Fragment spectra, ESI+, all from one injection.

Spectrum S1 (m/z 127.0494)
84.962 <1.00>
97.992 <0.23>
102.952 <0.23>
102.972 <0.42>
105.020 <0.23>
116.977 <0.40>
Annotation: Tentative composition C5H7N2O2+. A better scan would help confirm this. Elutes at 1.3 min.

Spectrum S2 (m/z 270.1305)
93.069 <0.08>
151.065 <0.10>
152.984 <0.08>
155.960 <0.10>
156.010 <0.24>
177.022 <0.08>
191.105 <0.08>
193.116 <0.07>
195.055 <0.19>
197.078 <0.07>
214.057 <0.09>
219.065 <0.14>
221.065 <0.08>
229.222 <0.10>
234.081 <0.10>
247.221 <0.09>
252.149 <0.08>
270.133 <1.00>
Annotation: Tentative composition C11H21NNaO5+. This ion alone may not settle the call. Elutes at 2.4 min.

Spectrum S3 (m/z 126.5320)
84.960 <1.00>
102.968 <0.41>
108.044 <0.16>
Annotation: Reads as inorganic or metal-containing ion. Confidence 0.80. Elutes at 2.7 min.

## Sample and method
Organism: Homo sapiens
Acquired on: impact
Study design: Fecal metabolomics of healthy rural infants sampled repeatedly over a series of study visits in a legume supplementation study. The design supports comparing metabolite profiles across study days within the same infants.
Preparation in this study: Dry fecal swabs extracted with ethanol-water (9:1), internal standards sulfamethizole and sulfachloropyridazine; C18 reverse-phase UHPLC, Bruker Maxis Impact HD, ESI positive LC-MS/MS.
Time: day 24
Extract: ethanol-water (9:1)
Method: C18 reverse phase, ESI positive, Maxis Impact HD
Clinical group: healthy
Material: feces
Study: Malawi Legume Study
